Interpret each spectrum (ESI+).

{"id": "S1", "precursorMz": 449.1774, "precursorCharge": "1+", "mz": [105.070,107.086,109.101,131.086,133.065,133.101,134.068,149.096,209.117,229.143,233.079,333.094,334.098,449.178], "intensity": [22,21,19,51,122,21,62,64,30,24,23,140,32,999], "ion": ["C8H9+","C8H11+","C8H13+","C10H11+","C9H9O+","C10H13+","","C10H13O+","C12H17O3+","C12H21O4+","","C15H18NaO7+ (loss of C6H12O2)","","C21H30NaO9+ precursor"]}
Annotation: Tentative composition C21H30NaO9+. This ion alone may not settle the call. RT = 3.2 min

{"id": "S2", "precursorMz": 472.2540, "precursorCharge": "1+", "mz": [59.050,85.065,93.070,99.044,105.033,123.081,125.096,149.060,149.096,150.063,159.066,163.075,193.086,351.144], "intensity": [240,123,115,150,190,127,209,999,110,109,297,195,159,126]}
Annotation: Tentative formulas, best first: C23H38NO9+ 0.51. If right, neutral C23H34O9, [M+NH4]+. Under C23H38NO9+: fragments: 193.086 C11H13O3+, 163.075 C10H11O2+, 159.066 C7H11O4+, 149.096 C10H13O+, 149.060 C9H9O2+, 125.096 C8H13O+, 123.081 C8H11O+, 105.033 C7H5O+, 99.044 C5H7O2+, 93.070 C7H9+, 85.065 C5H9O+, 59.050 C3H7O+. RT = 3.2 min

{"id": "S3", "precursorMz": 583.2361, "precursorCharge": "1+", "mz": [81.070,95.049,105.034,117.070,131.086,143.086,159.117,183.117,201.128,343.151,403.172,463.195,523.215,583.238], "intensity": [182,477,194,326,236,999,225,192,565,202,269,403,498,726], "ion": ["C6H9+","C6H7O+","C7H5O+","C9H9+","C10H11+","C11H11+","C12H15+","C14H15+","C14H17O+","C18H24NaO5+","C20H28NaO7+ (loss of C6H12O6)","","C24H36NaO11+ (loss of C2H4O2)","C26H40NaO13+ precursor"]}
Annotation: Tentative composition C26H40NaO13+. RT = 3.2 min

{"id": "S4", "precursorMz": 367.1155, "precursorCharge": "1+", "mz": [81.070,93.070,107.049,107.086,133.101,137.096,149.096,152.995,162.979,180.990,275.200,276.204,349.238,367.115], "intensity": [153,153,177,233,158,143,215,249,212,999,734,169,167,582], "ion": ["C6H9+","C7H9+","C7H7O+","C8H11+","C10H13+","C9H13O+","C10H13O+","","","","","","","C19H20NaO6+ precursor"]}
Annotation: Tentative composition C19H20NaO6+. This scan alone may not settle the call. RT = 3.2 min

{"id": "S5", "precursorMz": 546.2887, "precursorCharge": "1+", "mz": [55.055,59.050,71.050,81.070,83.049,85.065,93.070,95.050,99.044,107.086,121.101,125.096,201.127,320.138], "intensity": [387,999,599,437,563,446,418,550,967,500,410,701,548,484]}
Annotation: Tentative formulas, best first: C26H44NO11+ 0.16. Fragments with one fitting formula: 121.101 C9H13+, 107.086 C8H11+, 93.070 C7H9+, 81.070 C6H9+, 59.050 C3H7O+, 55.055 C4H7+. RT = 3.2 min

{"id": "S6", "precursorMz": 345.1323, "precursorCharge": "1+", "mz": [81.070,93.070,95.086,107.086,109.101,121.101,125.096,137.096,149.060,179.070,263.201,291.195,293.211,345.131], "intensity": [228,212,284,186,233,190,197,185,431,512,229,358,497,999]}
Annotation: Fragments with one fitting formula: 121.101 C9H13+, 109.101 C8H13+, 107.086 C8H11+, 95.086 C7H11+, 93.070 C7H9+, 81.070 C6H9+. RT = 3.2 min

{"id": "S7", "precursorMz": 427.1964, "precursorCharge": "1+", "mz": [59.050,89.060,99.044,101.023,101.060,105.034,107.086,125.096,145.050,149.060,150.063,159.065,163.076,193.086], "intensity": [226,62,70,69,53,275,57,57,77,999,98,154,386,71], "ion": ["C3H7O+","C4H9O2+","C5H7O2+","C4H5O3+","C5H9O2+","C7H5O+","C8H11+","C8H13O+","C6H9O4+","C9H9O2+","","C7H11O4+","C10H11O2+","C11H13O3+"]}
Annotation: Tentative composition C21H31O9+. This ion alone may not settle the call. RT = 3.2 min

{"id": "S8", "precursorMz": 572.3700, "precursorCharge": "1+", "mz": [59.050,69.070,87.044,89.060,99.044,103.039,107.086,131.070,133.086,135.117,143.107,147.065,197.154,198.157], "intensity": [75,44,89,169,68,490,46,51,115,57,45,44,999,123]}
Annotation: Fragments with one fitting formula: 135.117 C10H15+, 103.039 C4H7O3+, 89.060 C4H9O2+, 87.044 C4H7O2+, 59.050 C3H7O+. Commonly read as 89.060 (polyethylene glycol unit), though other structures fit. RT = 3.3 min

{"id": "S9", "precursorMz": 376.2688, "precursorCharge": "1+", "mz": [71.086,81.070,95.086,97.101,99.081,105.034,107.086,109.101,125.096,141.091,149.060,189.112,277.216,295.226], "intensity": [128,160,166,136,175,143,146,121,204,201,999,227,512,250], "ion": ["C5H11+","C6H9+","C7H11+","C7H13+","C6H11O+","C7H5O+","C8H11+","C8H13+","C8H13O+","C8H13O2+","C9H9O2+","C9H17O4+ (loss of C10H21NO2)","C18H29O2+ (loss of CH9NO4)","C18H31O3+ (loss of CH7NO3)"]}
Annotation: Likely formula C19H34O6 ([M+NH4]+, ion C19H38NO6+). RT = 3.3 min

{"id": "S10", "precursorMz": 425.2513, "precursorCharge": "1+", "mz": [93.070,95.085,99.044,101.060,107.086,109.101,140.068,147.044,149.060,159.044,257.117,269.136,275.127,425.251], "intensity": [43,48,40,66,45,56,40,41,93,232,42,82,136,999], "ion": ["C7H9+","C7H11+","C5H7O2+","C5H9O2+","C8H11+","C8H13+","","C9H7O2+","C9H9O2+","C10H7O2+","","","","C23H37O7+ precursor"]}
Annotation: Tentative composition C23H37O7+. This scan alone may not settle the call. RT = 3.3 min

{"id": "S11", "precursorMz": 367.2483, "precursorCharge": "1+", "mz": [57.034,67.055,81.070,93.070,107.049,107.086,119.086,133.101,147.117,149.096,180.990,275.200,276.204,349.237], "intensity": [193,194,192,188,240,309,177,183,181,293,291,999,209,221], "ion": ["C3H5O+","C5H7+","C6H9+","C7H9+","C7H7O+","C8H11+","C9H11+","C10H13+","C11H15+","C10H13O+","","C18H27O2+ (loss of C3H8O3)","","C21H33O4+ (loss of H2O)"]}
Annotation: Tentatively the lipid MG 18:4;O (C21H34O5, [M+H]+). RT = 3.3 min

{"id": "S12", "precursorMz": 255.1588, "precursorCharge": "1+", "mz": [57.070,59.050,95.086,107.086,109.101,125.096,137.096,139.075,149.133,151.148,167.143,195.138,196.142,255.159], "intensity": [88,52,79,52,182,52,68,97,97,109,68,999,133,118], "ion": ["C4H9+ (loss of C10H14O4)","C3H7O+ (loss of C11H16O3)","C7H11+ (loss of C7H12O4)","C8H11+ (loss of C6H12O4)","C8H13+ (loss of C6H10O4)","C8H13O+ (loss of C6H10O3)","C9H13O+ (loss of C5H10O3)","C8H11O2+ (loss of C6H12O2)","C11H17+ (loss of C3H6O4)","C11H19+ (loss of C3H4O4)","C11H19O+ (loss of C3H4O3)","C12H19O2+ (loss of C2H4O2)","","C14H23O4+ precursor"]}
Annotation: Likely formula C14H22O4 ([M+H]+, ion C14H23O4+). RT = 3.3 min

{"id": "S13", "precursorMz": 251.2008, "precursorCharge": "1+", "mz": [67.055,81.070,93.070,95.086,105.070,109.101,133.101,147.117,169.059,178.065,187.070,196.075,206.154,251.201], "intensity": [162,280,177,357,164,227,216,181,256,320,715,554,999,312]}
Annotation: Composition C16H27O2+; not identified further. RT = 3.3 min

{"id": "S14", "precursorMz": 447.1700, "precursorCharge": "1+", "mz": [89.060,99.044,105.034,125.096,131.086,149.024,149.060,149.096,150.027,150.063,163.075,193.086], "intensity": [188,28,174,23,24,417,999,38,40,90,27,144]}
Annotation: Tentative formulas, best first: C21H27N4O5S+ 0.16. Fragments with one fitting formula: 89.060 C4H9O2+. Commonly read as 89.060 (polyethylene glycol unit), though other structures fit. RT = 3.3 min

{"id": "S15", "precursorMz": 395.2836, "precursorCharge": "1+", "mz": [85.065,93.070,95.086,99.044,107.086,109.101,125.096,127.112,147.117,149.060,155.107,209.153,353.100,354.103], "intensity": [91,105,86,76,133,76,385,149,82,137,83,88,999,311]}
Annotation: Fragments with one fitting formula: 147.117 C11H15+, 109.101 C8H13+, 107.086 C8H11+, 95.086 C7H11+, 93.070 C7H9+. RT = 3.3 min

{"id": "S16", "precursorMz": 322.2000, "precursorCharge": "1+", "mz": [81.070,93.070,95.086,99.044,107.086,109.065,109.101,113.060,125.096,135.080,149.060,153.091,157.086,322.204], "intensity": [512,422,387,365,454,300,292,417,349,389,999,295,354,380], "ion": ["C6H9+","C7H9+","C7H11+","C5H7O2+","C8H11+","C7H9O+","C8H13+","C6H9O2+","C8H13O+ (loss of C10H15NO3)","C9H11O+ (loss of C9H17NO3)","C9H9O2+ (loss of C9H19NO2)","C9H13O2+ (loss of C9H15NO2)","C8H13O3+ (loss of C10H15NO)","C18H28NO4+ precursor"]}
Annotation: Tentative composition C18H28NO4+. This spectrum alone may not be enough to confirm it. RT = 3.3 min

{"id": "S17", "precursorMz": 376.1759, "precursorCharge": "1+", "mz": [81.070,95.086,105.034,121.029,125.096,149.060,150.064,155.107,165.055,165.091,167.107,183.102,193.050,333.204], "intensity": [83,130,124,139,85,999,84,179,607,100,134,285,327,338], "ion": ["C6H9+","C7H11+","C7H5O+","C7H5O2+","C8H13O+","C9H9O2+","","C9H15O2+","C9H9O3+","C10H13O2+","C10H15O2+","C10H15O3+ (loss of C10H11NO3)","C10H9O4+ (loss of C10H17NO2)",""]}
Annotation: Tentative composition C20H26NO6+. This scan alone may not settle the call. RT = 3.3 min

{"id": "S18", "precursorMz": 558.4224, "precursorCharge": "1+", "mz": [57.034,59.050,60.053,99.080,115.075,117.091,118.094,125.096,175.133,233.175,447.348], "intensity": [67,999,30,24,47,379,21,23,146,42,27], "ion": ["C3H5O+","C3H7O+","","","C6H11O2+","C6H13O2+","","","C9H19O3+","C12H25O4+",""]}
Annotation: Likely PPG (9), CC(O)COC(C)COC(C)COC(C)COC(C)COC(C)COC(C)COC(C)COC(C)CO (C27H56O10, [M+NH4]+). RT = 3.3 min.
Ranked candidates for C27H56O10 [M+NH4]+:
  90% PPG (9), CC(O)COC(C)COC(C)COC(C)COC(C)COC(C)COC(C)COC(C)COC(C)CO
  10% none of these

{"id": "S19", "precursorMz": 609.2505, "precursorCharge": "1+", "mz": [93.070,95.049,105.070,117.070,119.086,129.070,143.086,157.102,169.101,227.144,429.188,489.209,549.231,609.252], "intensity": [185,199,260,271,189,255,858,218,456,646,194,360,471,999], "ion": ["C7H9+","C6H7O+","C8H9+","C9H9+","C9H11+","C10H9+","C11H11+","C12H13+","C13H13+","C16H19O+","C22H30NaO7+ (loss of C6H12O6)","","C26H38NaO11+ (loss of C2H4O2)","C28H42NaO13+ precursor"]}
Annotation: Likely formula C28H42O13 ([M+Na]+, ion C28H42NaO13+). RT = 3.3 min

{"id": "S20", "precursorMz": 632.3262, "precursorCharge": "1+", "mz": [93.070,95.049,107.086,125.096,131.086,143.086,169.101,183.117,185.133,227.144,228.146,287.164,347.187,492.404], "intensity": [218,300,230,117,116,300,277,113,211,999,123,221,193,264], "ion": ["C7H9+","C6H7O+","C8H11+","C8H13O+","C10H11+","C11H11+","C13H13+","C14H15+","C14H17+","C16H19O+","","C18H23O3+","C20H27O5+",""]}
Annotation: Likely formula C30H46O13 ([M+NH4]+, ion C30H50NO13+). RT = 3.4 min

{"id": "S21", "precursorMz": 669.2737, "precursorCharge": "1+", "mz": [67.055,83.049,95.049,105.070,117.070,141.070,143.086,157.101,169.101,185.132,227.143,549.232,609.253,669.274], "intensity": [248,294,576,274,221,317,404,225,999,230,848,229,385,576], "ion": ["C5H7+","C5H7O+","C6H7O+","C8H9+","C9H9+","C11H9+","C11H11+","C12H13+","C13H13+","C14H17+","C16H19O+","","C28H42NaO13+ (loss of C2H4O2)","C30H46NaO15+ precursor"]}
Annotation: Likely formula C30H46O15 ([M+Na]+, ion C30H46NaO15+). This ion alone may not settle the call. RT = 3.4 min

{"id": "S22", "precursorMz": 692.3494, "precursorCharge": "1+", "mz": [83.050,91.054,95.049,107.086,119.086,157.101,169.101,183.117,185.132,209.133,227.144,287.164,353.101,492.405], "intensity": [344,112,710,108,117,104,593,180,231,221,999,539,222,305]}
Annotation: Tentative formulas, best first: C32H54NO15+ 0.19. Fragments with one fitting formula: 169.101 C13H13+, 157.101 C12H13+, 119.086 C9H11+, 107.086 C8H11+, 91.054 C7H7+. RT = 3.4 min

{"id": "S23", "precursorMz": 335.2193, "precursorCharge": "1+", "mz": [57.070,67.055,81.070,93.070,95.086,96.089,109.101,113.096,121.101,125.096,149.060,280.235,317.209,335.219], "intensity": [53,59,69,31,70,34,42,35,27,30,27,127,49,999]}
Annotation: Neutral losses: H2O to 317.209. Fragments with one fitting formula: 121.101 C9H13+, 109.101 C8H13+, 95.086 C7H11+, 93.070 C7H9+, 81.070 C6H9+, 67.055 C5H7+, 57.070 C4H9+. RT = 3.4 min

{"id": "S24", "precursorMz": 297.2411, "precursorCharge": "1+", "mz": [57.070,67.055,69.070,81.070,93.070,95.086,107.086,109.101,113.096,121.101,123.117,135.117,279.195,279.232], "intensity": [385,709,266,999,301,938,241,505,211,324,314,306,220,680], "ion": ["C4H9+","C5H7+","C5H9+","C6H9+","C7H9+","C7H11+","C8H11+ (loss of C10H22O3)","C8H13+ (loss of C10H20O3)","C7H13O+ (loss of C11H20O2)","C9H13+ (loss of C9H20O3)","C9H15+ (loss of C9H18O3)","C10H15+ (loss of C8H18O3)","","C18H31O2+ (loss of H2O)"]}
Annotation: Composition C18H33O3+; not identified further. This scan alone may not settle the call. RT = 3.4 min

{"id": "S25", "precursorMz": 358.2957, "precursorCharge": "1+", "mz": [81.070,93.070,95.086,99.044,105.034,107.086,109.101,121.101,125.096,149.060,177.164,209.117,277.216,295.190], "intensity": [392,400,469,363,514,350,323,402,323,975,436,999,548,948], "ion": ["C6H9+","C7H9+","C7H11+","C5H7O2+","C7H5O+","C8H11+","C8H13+","C9H13+","C8H13O+","C9H9O2+","C13H21+ (loss of C7H19NO4)","","C18H29O2+ (loss of C2H11NO2)",""]}
Annotation: Tentative composition C20H40NO4+. This scan alone may not settle the call. RT = 3.4 min

{"id": "S26", "precursorMz": 372.2769, "precursorCharge": "1+", "mz": [57.070,67.055,81.070,85.065,93.070,95.085,97.101,107.086,125.096,189.112,191.143,275.200,276.203,293.211], "intensity": [203,234,220,288,199,231,232,250,381,614,199,999,205,596], "ion": ["C4H9+","C5H7+","C6H9+","C5H9O+","C7H9+","C7H11+","C7H13+","C8H11+","C8H13O+","C9H17O4+ (loss of C11H21NO)","C13H19O+ (loss of C7H19NO4)","C18H27O2+ (loss of C2H11NO3)","","C18H29O3+ (loss of C2H9NO2)"]}
Annotation: Tentative composition C20H38NO5+. This scan alone may not settle the call. RT = 3.4 min

{"id": "S27", "precursorMz": 386.2910, "precursorCharge": "1+", "mz": [60.081,67.055,69.070,81.070,83.086,85.029,95.086,97.101,109.101,123.117,144.102,165.164,183.174,386.290], "intensity": [197,138,44,201,225,142,631,84,569,114,56,179,226,999], "ion": ["C3H10N+","C5H7+","C5H9+","C6H9+","C6H11+","C4H5O2+","C7H11+","C7H13+","C8H13+","C9H15+","C7H14NO2+","C12H21+","C12H23O+","C21H40NO5+ precursor"]}
Annotation: Likely formula C21H39NO5 ([M+H]+, ion C21H40NO5+). RT = 3.4 min

{"id": "S28", "precursorMz": 463.1930, "precursorCharge": "1+", "mz": [81.070,95.086,107.086,109.101,126.022,145.101,147.117,149.060,161.132,201.164,208.064,233.078,347.111,463.194], "intensity": [36,31,34,26,80,28,41,31,32,43,28,44,127,999], "ion": ["C6H9+","C7H11+","C8H11+","C8H13+","","C11H13+","C11H15+","C9H9O2+","C12H17+","C15H21+","","C11H14NaO4+","C16H20NaO7+ (loss of C6H12O2)","C22H32NaO9+ precursor"]}
Annotation: Tentative composition C22H32NaO9+. This scan alone may not settle the call. RT = 3.4 min

{"id": "S29", "precursorMz": 563.3569, "precursorCharge": "1+", "mz": [59.050,81.070,83.049,89.060,95.049,95.086,107.086,125.096,126.022,143.085,201.127,421.258,447.272,563.356], "intensity": [130,58,130,113,126,56,101,108,105,160,214,56,187,999], "ion": ["C3H7O+","C6H9+","C5H7O+","","C6H7O+","C7H11+","C8H11+","C8H13O+","","C11H11+","C14H17O+","C24H37O6+ (loss of C8H14O2)","C26H39O6+ (loss of C6H12O2)","C32H51O8+ precursor"]}
Annotation: Tentative composition C32H51O8+. RT = 3.4 min.
Ranked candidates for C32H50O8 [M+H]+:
  20% C=C1C=C(C)C(C)(O)CC(O)CC(=O)C(O)C(O)C(C)CC(C)OC(=O)C(C)=CCCC=CC2OC2CC(C)C1
  6% amphidinolide H, C=C1C=C(C)C(C)CC(O)CC(=O)C(O)C(O)C(C)CC(CO)OC(=O)C(C)=CCCC=CC2OC2CC(C)C1
  74% none of these

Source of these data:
Organism: Homo sapiens
MS platform: Q Exactive
Time: day 5
Extract: ethanol-water (9:1)
Method: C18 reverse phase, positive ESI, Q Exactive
Material: feces
